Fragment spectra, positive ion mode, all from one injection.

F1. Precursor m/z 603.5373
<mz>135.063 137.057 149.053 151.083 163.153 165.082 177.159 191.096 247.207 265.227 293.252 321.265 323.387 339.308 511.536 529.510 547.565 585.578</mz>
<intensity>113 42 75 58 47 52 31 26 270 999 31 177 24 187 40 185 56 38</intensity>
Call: Ion formula probably C39H71O4+. Some main peaks are unassigned, so the spectrum may be mixed. Observed at 1411 s.

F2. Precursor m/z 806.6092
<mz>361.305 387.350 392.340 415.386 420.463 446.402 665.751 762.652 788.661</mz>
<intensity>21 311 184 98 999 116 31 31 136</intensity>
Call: Ion formula probably C47H85NO7P+. Some main peaks are unassigned, so the spectrum may be mixed. Observed at 1396 s.

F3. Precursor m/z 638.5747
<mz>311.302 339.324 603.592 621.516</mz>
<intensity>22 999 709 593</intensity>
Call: Ion formula probably C39H76NO5+. Some main peaks are unassigned, so the spectrum may be mixed. Observed at 1411 s.

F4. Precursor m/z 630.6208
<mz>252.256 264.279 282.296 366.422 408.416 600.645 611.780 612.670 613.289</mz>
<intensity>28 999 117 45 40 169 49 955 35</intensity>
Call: The ion is C42H80NO2+. A better scan would help confirm this. Some main peaks are unassigned, so the spectrum may be mixed. Observed at 1419 s.

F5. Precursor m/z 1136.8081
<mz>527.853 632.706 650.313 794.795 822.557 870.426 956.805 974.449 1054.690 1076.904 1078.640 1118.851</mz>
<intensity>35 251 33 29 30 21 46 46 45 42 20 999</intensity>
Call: Ion formula probably C60H114NO18+. A better scan would help confirm this. Some main peaks are unassigned, so the spectrum may be mixed. Observed at 1433 s.

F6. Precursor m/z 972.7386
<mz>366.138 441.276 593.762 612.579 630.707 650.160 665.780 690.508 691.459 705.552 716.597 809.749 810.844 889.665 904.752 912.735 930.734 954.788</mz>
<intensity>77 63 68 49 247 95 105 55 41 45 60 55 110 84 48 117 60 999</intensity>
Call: Ion formula probably C54H102NO13+. A better scan would help confirm this. Observed at 1392 s.

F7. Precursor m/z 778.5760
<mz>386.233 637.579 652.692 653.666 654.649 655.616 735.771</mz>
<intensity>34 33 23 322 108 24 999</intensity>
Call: Ion formula probably C43H82NNaO7P+. A better scan would help confirm this. Some main peaks are unassigned, so the spectrum may be mixed. Observed at 1400 s.

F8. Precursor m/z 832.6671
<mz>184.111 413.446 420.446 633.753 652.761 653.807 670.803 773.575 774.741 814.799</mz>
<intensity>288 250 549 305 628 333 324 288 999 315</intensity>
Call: Ion formula probably C48H91NNaO8+. Another ion of the same compound would help confirm this. Observed at 1416 s.

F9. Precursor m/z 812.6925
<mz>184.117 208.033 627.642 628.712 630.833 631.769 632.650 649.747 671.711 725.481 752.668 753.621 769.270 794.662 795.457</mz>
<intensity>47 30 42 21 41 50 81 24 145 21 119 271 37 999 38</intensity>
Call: Ion formula probably C48H92NO8+. What was isolated is the M+2 isotope of that ion. Observed at 1421 s.

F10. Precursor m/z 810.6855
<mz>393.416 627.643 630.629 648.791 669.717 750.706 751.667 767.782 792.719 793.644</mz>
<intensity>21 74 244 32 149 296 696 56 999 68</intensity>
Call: Ion formula probably C48H92NO8+. Some main peaks are unassigned, so the spectrum may be mixed. Observed at 1429 s.

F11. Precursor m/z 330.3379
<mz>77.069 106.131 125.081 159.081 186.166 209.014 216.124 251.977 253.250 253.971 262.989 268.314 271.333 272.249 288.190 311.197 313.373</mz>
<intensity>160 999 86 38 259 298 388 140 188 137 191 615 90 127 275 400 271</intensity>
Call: Ion formula probably C20H44NO2+. Some main peaks are unassigned, so the spectrum may be mixed. Observed at 1394 s.

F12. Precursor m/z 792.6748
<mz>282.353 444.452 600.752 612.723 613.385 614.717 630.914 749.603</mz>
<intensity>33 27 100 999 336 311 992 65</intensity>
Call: The ion is C48H90NO7+. A better scan would help confirm this. Some main peaks are unassigned, so the spectrum may be mixed. Observed at 1417 s.

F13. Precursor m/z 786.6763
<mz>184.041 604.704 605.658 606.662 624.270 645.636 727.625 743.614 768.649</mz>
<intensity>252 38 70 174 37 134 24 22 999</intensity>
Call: A weak lead: HexCer 40:1;O2, C46H89NO8, [M+H]+. What was isolated is the M+2 isotope of that ion. Observed at 1425 s.

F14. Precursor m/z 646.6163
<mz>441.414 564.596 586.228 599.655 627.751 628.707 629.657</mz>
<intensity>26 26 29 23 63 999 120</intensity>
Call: Likely inorganic or metal-containing ion. Observed at 1432 s.

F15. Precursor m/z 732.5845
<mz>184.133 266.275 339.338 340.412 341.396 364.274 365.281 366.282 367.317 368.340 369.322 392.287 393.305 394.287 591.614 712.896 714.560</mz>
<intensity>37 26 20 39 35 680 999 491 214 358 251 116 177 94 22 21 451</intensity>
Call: Ion formula probably C41H81NO7P+. What was isolated is the M+2 isotope of that ion. Observed at 1386 s.

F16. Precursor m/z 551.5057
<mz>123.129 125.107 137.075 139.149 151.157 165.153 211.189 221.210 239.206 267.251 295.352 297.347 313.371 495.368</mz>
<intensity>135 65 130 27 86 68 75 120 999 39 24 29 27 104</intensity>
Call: The ion is C35H67O4+. A better scan would help confirm this. Some main peaks are unassigned, so the spectrum may be mixed. Observed at 1402 s.

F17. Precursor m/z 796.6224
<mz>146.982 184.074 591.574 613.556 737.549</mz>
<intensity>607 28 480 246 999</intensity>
<assignment>"C2H5NaO4P+" "" "" "C39H74NaO3+ (loss of C5H14NO4P)" "C41H79NaO7P+ (loss of C3H9N)"</assignment>
Call: Ion formula probably C44H88NNaO7P+. Observed at 1390 s.

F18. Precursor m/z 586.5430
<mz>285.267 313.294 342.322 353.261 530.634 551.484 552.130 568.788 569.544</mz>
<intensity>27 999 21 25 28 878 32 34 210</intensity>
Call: The ion is C35H72NO5+. A better scan would help confirm this. Some main peaks are unassigned, so the spectrum may be mixed. Observed at 1403 s.

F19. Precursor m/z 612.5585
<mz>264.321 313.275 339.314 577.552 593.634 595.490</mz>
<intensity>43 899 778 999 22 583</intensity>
<assignment>"" "C19H37O3+" "" "" "" ""</assignment>
Call: The ion is C37H74NO5+. Class: Glycerolipids. Observed at 1405 s.

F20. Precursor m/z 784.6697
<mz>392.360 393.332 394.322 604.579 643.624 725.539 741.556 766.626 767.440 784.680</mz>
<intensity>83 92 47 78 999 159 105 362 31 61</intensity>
<assignment>"" "" "" "" "C40H83O5+ (loss of C6H7NO3)" "" "" "" "" ""</assignment>
Call: Ion formula probably C46H90NO8+. A better scan would help confirm this. Observed at 1429 s.

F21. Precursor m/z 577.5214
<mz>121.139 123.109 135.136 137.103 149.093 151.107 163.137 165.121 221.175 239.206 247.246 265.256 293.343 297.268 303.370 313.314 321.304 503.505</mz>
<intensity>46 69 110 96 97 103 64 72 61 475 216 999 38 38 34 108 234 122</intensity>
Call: Ion formula probably C37H69O4+. Some main peaks are unassigned, so the spectrum may be mixed. Observed at 1403 s.

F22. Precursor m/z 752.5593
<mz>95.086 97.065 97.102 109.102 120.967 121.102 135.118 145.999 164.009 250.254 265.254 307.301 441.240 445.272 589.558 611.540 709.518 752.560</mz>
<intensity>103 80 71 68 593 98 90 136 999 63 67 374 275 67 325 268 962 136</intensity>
<assignment>"C7H11+" "C6H9O+" "C7H13+" "C8H13+" "" "C9H13+" "C10H15+" "C2H6NNaO3P+" "C2H8NNaO4P+" "C17H32N+" "C18H33O+" "C21H39O+" "C21H39NaO6P+" "C21H43NaO6P+" "C39H73O3+ (loss of C2H7NNaO4P)" "C39H72NaO3+ (loss of C2H8NO4P)" "C39H75NaO7P+ (loss of C2H5N)" "C41H80NNaO7P+ (precursor)"</assignment>
Call: C41H80NNaO7P+; most likely C41H80NO7P as [M+Na]+. No structure assigned. A better scan would help confirm this. Observed at 1393 s.

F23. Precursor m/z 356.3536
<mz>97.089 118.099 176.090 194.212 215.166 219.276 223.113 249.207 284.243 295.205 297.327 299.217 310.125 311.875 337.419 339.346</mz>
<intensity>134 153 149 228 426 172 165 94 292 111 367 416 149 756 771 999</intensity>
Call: Ion formula probably C22H46NO2+. Observed at 1409 s.

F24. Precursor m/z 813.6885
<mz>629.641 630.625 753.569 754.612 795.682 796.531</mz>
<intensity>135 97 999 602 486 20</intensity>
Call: Ion formula probably C47H94N2O6P+. A better scan would help confirm this. Observed at 1399 s.

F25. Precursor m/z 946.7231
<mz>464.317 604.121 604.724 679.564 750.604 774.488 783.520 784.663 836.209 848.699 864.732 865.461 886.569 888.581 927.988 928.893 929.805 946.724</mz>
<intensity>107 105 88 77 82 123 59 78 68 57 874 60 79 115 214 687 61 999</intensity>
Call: Ion formula probably C52H100NO13+. A better scan would help confirm this. Observed at 1396 s.

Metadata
Species: Homo sapiens
Mass spectrometer: LTQ Orbitrap Velos
Strain: HEK293T
Material: cells
Time: 48 h
Treatment: viral protein NSP5 plasmid
Title: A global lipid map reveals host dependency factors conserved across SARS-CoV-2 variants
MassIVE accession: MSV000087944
